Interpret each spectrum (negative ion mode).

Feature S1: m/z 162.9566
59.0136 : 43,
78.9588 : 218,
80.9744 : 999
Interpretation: Likely inorganic or metal-containing ion. Retention time: 56 s. Energy setting: 35.

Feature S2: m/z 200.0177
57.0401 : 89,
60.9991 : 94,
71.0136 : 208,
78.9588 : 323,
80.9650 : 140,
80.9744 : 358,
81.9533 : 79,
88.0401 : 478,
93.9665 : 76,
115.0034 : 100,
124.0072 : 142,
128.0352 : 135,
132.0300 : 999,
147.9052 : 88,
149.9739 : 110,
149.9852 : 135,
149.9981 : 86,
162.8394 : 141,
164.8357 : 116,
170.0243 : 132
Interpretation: No confident formula. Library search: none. Retention time: 42 s. Energy setting: 35.

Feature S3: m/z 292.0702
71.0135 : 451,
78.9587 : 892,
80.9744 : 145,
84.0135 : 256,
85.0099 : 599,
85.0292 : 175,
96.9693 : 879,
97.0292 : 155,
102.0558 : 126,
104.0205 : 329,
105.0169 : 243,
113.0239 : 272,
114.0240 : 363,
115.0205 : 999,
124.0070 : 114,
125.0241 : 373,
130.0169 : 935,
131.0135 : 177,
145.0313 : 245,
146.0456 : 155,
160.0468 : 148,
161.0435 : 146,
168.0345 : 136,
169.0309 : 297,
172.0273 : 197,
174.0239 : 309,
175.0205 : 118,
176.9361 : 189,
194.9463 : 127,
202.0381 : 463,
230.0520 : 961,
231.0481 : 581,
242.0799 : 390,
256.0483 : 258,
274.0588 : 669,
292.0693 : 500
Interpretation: Precursor loses H2O to 274.0588, 2 H2O to 256.0483, C6H10O5 to 130.0169. No confident formula. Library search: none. Retention time: 44 s. Energy setting: 35.

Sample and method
Sample origin: Homo sapiens
Acquired on: Thermo Fusion Tribrid Orbitrap
Sample: clinical group: ulcerative colitis; treatment: after FMT-AID; material: colon biopsy; chromatography: Reversed phase; ACQUITY UPLC CSH C18 (100 x 1 mm, 1.7 um); factor: Post-FMT
Dataset: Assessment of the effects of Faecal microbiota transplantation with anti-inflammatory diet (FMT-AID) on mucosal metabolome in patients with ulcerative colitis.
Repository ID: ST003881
